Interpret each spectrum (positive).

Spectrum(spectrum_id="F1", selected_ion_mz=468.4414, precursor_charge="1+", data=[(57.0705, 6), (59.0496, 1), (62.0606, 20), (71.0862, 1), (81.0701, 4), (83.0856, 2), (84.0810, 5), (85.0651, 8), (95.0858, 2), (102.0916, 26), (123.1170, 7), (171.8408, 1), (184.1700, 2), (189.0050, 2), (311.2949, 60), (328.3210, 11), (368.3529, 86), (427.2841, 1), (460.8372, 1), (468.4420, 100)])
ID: [M+H]+ of C29H57NO3; probably CCCCCCCCCCCCCCCCCC(=O)OCCN1C(C)(C)CC(O)CC1(C)C or a near isomer. Retention time: 655 s.
Peak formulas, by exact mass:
m/z 57.0705 C4H9+
m/z 62.0606 C2H8NO+
m/z 81.0701 C6H9+
m/z 84.0810 C5H10N+
m/z 85.0651 C5H9O+
m/z 102.0916 C5H12NO+
m/z 123.1170 C9H15+
m/z 311.2949 C20H39O2+
m/z 328.3210 C20H42NO2+
m/z 368.3529 C23H46NO2+
m/z 468.4420 C29H58NO3+ precursor
Chance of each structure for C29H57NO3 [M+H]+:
CCCCCCCCCCCCCCCCCC(=O)OCCN1C(C)(C)CC(O)CC1(C)C: 72%
not listed: 28%

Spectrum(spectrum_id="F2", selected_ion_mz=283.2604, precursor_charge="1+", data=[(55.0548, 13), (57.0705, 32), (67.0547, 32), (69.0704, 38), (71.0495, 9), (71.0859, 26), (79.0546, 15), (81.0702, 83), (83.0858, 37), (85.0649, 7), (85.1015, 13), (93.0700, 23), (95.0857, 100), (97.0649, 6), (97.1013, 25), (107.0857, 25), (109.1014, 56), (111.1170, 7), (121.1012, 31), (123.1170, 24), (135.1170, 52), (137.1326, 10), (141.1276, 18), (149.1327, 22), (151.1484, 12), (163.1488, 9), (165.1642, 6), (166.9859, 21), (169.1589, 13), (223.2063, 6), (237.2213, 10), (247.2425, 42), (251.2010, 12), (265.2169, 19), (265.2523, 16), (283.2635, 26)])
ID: Best ion formula, uncertain: C18H35O2+. Retention time: 655 s.
Peak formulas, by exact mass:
m/z 55.0548 C4H7+
m/z 57.0705 C4H9+
m/z 67.0547 C5H7+
m/z 69.0704 C5H9+
m/z 71.0495 C4H7O+
m/z 71.0859 C5H11+
m/z 79.0546 C6H7+
m/z 81.0702 C6H9+
m/z 83.0858 C6H11+
m/z 85.0649 C5H9O+
m/z 85.1015 C6H13+
m/z 93.0700 C7H9+
m/z 95.0857 C7H11+
m/z 97.0649 C6H9O+
m/z 97.1013 C7H13+
m/z 107.0857 C8H11+
m/z 109.1014 C8H13+
m/z 111.1170 C8H15+
m/z 121.1012 C9H13+
m/z 123.1170 C9H15+
m/z 135.1170 C10H15+
m/z 137.1326 C10H17+
m/z 141.1276 C9H17O+
m/z 149.1327 C11H17+
m/z 151.1484 C11H19+
m/z 165.1642 C12H21+
m/z 169.1589 C11H21O+
m/z 223.2063 C15H27O+ loss of C3H8O
m/z 237.2213 C16H29O+ loss of C2H6O
m/z 247.2425 C18H31+ loss of 2 H2O
m/z 265.2523 C18H33O+ loss of H2O
m/z 283.2635 C18H35O2+ precursor

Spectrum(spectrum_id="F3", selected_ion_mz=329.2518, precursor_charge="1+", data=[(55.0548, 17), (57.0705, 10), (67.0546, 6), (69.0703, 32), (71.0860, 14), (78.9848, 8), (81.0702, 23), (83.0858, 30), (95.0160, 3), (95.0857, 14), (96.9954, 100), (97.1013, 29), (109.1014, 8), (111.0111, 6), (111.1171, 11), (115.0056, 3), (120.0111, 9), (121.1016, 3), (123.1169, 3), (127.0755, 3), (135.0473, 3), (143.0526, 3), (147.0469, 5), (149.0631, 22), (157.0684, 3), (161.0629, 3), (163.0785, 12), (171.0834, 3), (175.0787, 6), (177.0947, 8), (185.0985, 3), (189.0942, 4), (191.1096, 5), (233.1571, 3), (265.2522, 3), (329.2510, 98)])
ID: Likely formula C18H30O4 ([M+NH4]+, ion C18H34NO4+). The selected precursor is its M+1 isotope peak. Retention time: 658 s.

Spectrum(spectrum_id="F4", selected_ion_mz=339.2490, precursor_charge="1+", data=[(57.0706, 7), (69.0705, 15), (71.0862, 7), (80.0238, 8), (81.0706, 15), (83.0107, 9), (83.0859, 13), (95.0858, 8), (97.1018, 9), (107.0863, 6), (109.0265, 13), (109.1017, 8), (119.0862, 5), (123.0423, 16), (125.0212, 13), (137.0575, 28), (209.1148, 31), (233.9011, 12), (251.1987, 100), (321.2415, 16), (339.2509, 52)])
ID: Best ion formula, uncertain: C18H36NaO4+. Retention time: 660 s.
Peak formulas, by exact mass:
m/z 57.0706 C4H9+
m/z 69.0705 C5H9+
m/z 71.0862 C5H11+
m/z 81.0706 C6H9+
m/z 83.0107 C2H4NaO2+
m/z 83.0859 C6H11+
m/z 95.0858 C7H11+
m/z 97.1018 C7H13+
m/z 107.0863 C8H11+
m/z 109.0265 C4H6NaO2+
m/z 109.1017 C8H13+
m/z 119.0862 C9H11+
m/z 123.0423 C5H8NaO2+
m/z 125.0212 C4H6NaO3+
m/z 137.0575 C6H10NaO2+
m/z 209.1148 C10H18NaO3+
m/z 251.1987 C14H28NaO2+ loss of C4H8O2
m/z 321.2415 C18H34NaO3+ loss of H2O
m/z 339.2509 C18H36NaO4+ precursor

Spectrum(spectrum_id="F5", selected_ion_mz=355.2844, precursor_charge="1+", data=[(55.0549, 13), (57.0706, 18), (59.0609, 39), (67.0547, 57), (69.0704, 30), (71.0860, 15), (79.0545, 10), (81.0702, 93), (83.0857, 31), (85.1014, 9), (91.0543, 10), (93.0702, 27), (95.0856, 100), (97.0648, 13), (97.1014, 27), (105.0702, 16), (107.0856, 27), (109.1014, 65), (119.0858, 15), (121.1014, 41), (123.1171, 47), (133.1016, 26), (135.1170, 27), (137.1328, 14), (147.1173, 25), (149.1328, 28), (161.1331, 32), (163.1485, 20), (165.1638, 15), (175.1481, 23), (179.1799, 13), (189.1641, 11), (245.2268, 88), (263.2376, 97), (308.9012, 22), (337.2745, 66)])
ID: Likely formula C21H38O4 ([M+H]+, ion C21H39O4+). Retention time: 661 s.
Peak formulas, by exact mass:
m/z 55.0549 C4H7+
m/z 57.0706 C4H9+
m/z 67.0547 C5H7+
m/z 69.0704 C5H9+
m/z 71.0860 C5H11+
m/z 79.0545 C6H7+
m/z 81.0702 C6H9+
m/z 83.0857 C6H11+
m/z 85.1014 C6H13+
m/z 91.0543 C7H7+
m/z 93.0702 C7H9+
m/z 95.0856 C7H11+
m/z 97.0648 C6H9O+
m/z 97.1014 C7H13+
m/z 105.0702 C8H9+
m/z 107.0856 C8H11+
m/z 109.1014 C8H13+
m/z 119.0858 C9H11+
m/z 121.1014 C9H13+
m/z 123.1171 C9H15+
m/z 133.1016 C10H13+
m/z 135.1170 C10H15+
m/z 137.1328 C10H17+
m/z 147.1173 C11H15+
m/z 149.1328 C11H17+
m/z 161.1331 C12H17+
m/z 163.1485 C12H19+
m/z 165.1638 C12H21+
m/z 175.1481 C13H19+
m/z 179.1799 C13H23+
m/z 189.1641 C14H21+
m/z 245.2268 C18H29+
m/z 263.2376 C18H31O+ loss of C3H8O3
m/z 337.2745 C21H37O3+ loss of H2O

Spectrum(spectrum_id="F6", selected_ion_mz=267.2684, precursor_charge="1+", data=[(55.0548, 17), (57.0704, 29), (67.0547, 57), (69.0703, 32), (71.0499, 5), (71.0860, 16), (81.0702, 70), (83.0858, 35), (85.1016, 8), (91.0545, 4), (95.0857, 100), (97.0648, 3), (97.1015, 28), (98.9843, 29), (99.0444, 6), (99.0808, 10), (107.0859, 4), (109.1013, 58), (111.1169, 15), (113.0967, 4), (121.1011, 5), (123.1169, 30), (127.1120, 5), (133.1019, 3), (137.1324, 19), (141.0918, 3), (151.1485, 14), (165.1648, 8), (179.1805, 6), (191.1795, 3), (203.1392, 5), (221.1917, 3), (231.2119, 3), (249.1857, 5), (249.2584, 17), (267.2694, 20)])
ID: A weak lead: FOH 18:2, C18H34O, [M+H]+. Retention time: 662 s.
Peak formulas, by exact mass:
m/z 55.0548 C4H7+
m/z 57.0704 C4H9+
m/z 67.0547 C5H7+
m/z 69.0703 C5H9+
m/z 71.0499 C4H7O+
m/z 71.0860 C5H11+
m/z 81.0702 C6H9+
m/z 83.0858 C6H11+
m/z 85.1016 C6H13+
m/z 95.0857 C7H11+
m/z 97.1015 C7H13+
m/z 99.0808 C6H11O+
m/z 109.1013 C8H13+
m/z 111.1169 C8H15+
m/z 113.0967 C7H13O+
m/z 121.1011 C9H13+
m/z 123.1169 C9H15+
m/z 127.1120 C8H15O+
m/z 137.1324 C10H17+
m/z 151.1485 C11H19+
m/z 165.1648 C12H21+
m/z 179.1805 C13H23+ loss of C5H12O
m/z 249.2584 C18H33+ loss of H2O
m/z 267.2694 C18H35O+ precursor

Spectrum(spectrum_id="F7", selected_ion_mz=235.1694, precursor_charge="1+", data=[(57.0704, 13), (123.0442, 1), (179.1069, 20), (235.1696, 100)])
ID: [M+H]+ of C15H22O2, probably 3,5-Ditert-butyl-4-hydroxybenzaldehyde, CC(C)(C)c1cc(C=O)cc(C(C)(C)C)c1O. Retention time: 662 s.
Peak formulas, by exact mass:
m/z 57.0704 C4H9+ from *C(C)(C)C
m/z 123.0442 C7H7O2+
m/z 179.1069 C11H15O2+ from *c1cc(C=O)cc(C(C)(C)C)c1O
m/z 235.1696 C15H23O2+ precursor
Chance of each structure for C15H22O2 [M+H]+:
3,5-Ditert-butyl-4-hydroxybenzaldehyde, CC(C)(C)c1cc(C=O)cc(C(C)(C)C)c1O: 88%
3,5-Di-tert-butylsalicylaldehyde, CC(C)(C)c1cc(C=O)c(O)c(C(C)(C)C)c1: 6%
not listed: 6%

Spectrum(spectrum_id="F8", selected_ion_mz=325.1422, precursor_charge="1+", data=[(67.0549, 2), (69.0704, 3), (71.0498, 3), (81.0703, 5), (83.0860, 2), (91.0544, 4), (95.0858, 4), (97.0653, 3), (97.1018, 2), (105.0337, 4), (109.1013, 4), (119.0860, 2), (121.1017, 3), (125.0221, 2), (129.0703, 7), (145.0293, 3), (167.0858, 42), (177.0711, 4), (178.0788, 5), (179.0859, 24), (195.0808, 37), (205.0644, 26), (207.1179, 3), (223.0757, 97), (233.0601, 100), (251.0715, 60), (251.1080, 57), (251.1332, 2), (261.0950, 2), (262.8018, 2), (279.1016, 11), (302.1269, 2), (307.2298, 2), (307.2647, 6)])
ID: Likely formula C20H20O4 ([M+H]+, ion C20H21O4+). Retention time: 664 s.
Peak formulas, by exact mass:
m/z 81.0703 C6H9+
m/z 91.0544 C7H7+
m/z 95.0858 C7H11+
m/z 105.0337 C7H5O+
m/z 109.1013 C8H13+
m/z 129.0703 C10H9+
m/z 167.0858 C13H11+
m/z 179.0859 C14H11+
m/z 195.0808 C14H11O+
m/z 205.0644 C15H9O+
m/z 223.0757 C15H11O2+
m/z 251.0715 C16H11O3+ loss of C4H10O
m/z 251.1080 C17H15O2+ loss of C3H6O2
m/z 279.1016 C18H15O3+ loss of C2H6O
Chance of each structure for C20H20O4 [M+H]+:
diethyl (E)-2,3-diphenylbut-2-enedioate, CCOC(=O)C(=C(C(=O)OCC)c1ccccc1)c1ccccc1: 34%
not listed: 66%

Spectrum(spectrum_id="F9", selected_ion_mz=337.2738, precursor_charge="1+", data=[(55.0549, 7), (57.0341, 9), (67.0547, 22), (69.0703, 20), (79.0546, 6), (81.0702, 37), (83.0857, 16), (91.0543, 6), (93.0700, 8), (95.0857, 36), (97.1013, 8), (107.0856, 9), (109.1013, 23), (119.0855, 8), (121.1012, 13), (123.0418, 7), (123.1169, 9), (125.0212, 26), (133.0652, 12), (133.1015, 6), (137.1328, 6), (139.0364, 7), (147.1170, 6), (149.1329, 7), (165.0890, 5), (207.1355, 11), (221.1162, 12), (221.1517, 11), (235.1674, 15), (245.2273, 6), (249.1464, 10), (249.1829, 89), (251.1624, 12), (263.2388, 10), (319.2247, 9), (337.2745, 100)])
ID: Composition C21H37O3+; not identified further. Retention time: 664 s.

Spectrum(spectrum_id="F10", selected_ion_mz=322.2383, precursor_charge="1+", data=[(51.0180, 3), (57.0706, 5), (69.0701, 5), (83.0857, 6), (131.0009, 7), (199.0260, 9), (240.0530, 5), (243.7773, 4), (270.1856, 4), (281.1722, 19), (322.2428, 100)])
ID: Small ions: 83.0857 C6H11+, 69.0701 C5H9+, 57.0706 C4H9+. Retention time: 665 s.

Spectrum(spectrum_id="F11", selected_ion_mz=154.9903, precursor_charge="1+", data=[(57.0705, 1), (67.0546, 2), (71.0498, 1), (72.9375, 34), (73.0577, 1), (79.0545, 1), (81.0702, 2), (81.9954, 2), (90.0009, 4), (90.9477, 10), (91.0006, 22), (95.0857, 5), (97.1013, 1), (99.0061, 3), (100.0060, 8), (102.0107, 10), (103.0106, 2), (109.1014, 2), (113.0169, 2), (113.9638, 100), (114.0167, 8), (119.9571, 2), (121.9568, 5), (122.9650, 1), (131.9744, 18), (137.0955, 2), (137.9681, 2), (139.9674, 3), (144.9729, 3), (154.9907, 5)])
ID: Probably not a sample metabolite as such: iron adduct ion, FeC4H7N2O+. Retention time: 666 s.

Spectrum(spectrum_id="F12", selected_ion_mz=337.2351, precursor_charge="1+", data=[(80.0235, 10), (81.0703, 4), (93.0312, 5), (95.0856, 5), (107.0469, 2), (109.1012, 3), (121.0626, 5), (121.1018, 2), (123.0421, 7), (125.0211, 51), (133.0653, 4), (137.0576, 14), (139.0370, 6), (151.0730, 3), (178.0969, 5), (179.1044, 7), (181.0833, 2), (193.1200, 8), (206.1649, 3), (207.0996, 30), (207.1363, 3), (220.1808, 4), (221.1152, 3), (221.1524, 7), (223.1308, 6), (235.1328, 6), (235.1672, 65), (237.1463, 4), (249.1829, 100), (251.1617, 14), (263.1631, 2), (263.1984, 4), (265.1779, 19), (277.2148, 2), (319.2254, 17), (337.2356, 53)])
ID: Best ion formula, uncertain: C18H34NaO4+. A better scan would help confirm this. Retention time: 667 s.
Peak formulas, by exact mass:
m/z 93.0312 C4H6NaO+
m/z 95.0856 C7H11+
m/z 121.0626 C6H10NaO+
m/z 123.0421 C5H8NaO2+
m/z 125.0211 C4H6NaO3+
m/z 137.0576 C6H10NaO2+
m/z 139.0370 C5H8NaO3+
m/z 179.1044 C9H16NaO2+
m/z 193.1200 C10H18NaO2+
m/z 207.0996 C10H16NaO3+
m/z 221.1524 C12H22NaO2+
m/z 223.1308 C11H20NaO3+
m/z 235.1672 C13H24NaO2+
m/z 237.1463 C12H22NaO3+
m/z 249.1829 C14H26NaO2+ loss of C4H8O2
m/z 251.1617 C13H24NaO3+ loss of C5H10O
m/z 263.1984 C15H28NaO2+ loss of C3H6O2
m/z 265.1779 C14H26NaO3+ loss of C4H8O
m/z 319.2254 C18H32NaO3+ loss of H2O
m/z 337.2356 C18H34NaO4+ precursor

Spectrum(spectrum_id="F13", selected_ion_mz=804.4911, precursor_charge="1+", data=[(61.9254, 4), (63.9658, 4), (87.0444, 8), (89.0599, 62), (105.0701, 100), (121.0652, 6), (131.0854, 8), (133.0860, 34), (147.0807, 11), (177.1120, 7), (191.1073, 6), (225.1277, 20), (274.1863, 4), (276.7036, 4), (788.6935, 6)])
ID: Likely formula C44H66O12 ([M+NH4]+, ion C44H70NO12+). Retention time: 670 s.
Peak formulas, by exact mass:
m/z 87.0444 C4H7O2+
m/z 105.0701 C8H9+
m/z 121.0652 C8H9O+
m/z 131.0854 C10H11+
m/z 147.0807 C10H11O+
m/z 191.1073 C12H15O2+
m/z 225.1277 C16H17O+

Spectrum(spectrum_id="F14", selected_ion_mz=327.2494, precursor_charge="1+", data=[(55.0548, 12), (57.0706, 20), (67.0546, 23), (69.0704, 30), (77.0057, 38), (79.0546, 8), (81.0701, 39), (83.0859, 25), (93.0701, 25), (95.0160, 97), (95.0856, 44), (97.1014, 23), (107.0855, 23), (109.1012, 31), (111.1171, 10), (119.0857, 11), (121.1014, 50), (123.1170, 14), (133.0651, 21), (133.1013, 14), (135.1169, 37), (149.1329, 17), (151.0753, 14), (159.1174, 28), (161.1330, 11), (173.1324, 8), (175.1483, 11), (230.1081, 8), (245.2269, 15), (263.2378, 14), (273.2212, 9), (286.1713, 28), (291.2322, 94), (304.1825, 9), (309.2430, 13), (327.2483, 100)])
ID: Small ions: 123.1170 C9H15+, 121.1014 C9H13+, 119.0857 C9H11+, 111.1171 C8H15+, 109.1012 C8H13+, 107.0855 C8H11+, 97.1014 C7H13+, 95.0856 C7H11+, 93.0701 C7H9+, 83.0859 C6H11+, 81.0701 C6H9+, 79.0546 C6H7+, 69.0704 C5H9+, 67.0546 C5H7+, 57.0706 C4H9+, 55.0548 C4H7+. Retention time: 677 s.

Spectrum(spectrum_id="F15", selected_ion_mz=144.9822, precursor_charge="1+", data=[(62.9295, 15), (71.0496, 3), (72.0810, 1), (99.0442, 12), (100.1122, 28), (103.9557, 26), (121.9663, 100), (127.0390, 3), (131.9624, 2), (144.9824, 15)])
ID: Reads as inorganic or metal-containing ion. A better scan would help confirm this. Retention time: 679 s.

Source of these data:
Instrument: Q Exactive
Study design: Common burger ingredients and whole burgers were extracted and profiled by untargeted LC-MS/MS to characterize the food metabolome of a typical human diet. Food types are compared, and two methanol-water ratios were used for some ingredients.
Sample metadata: extract: methanol-water 1:1; method: reverse phase C18, positive ESI, Q Exactive; material: Ketchup
Dataset: Burger ingredients common human diet
Tags: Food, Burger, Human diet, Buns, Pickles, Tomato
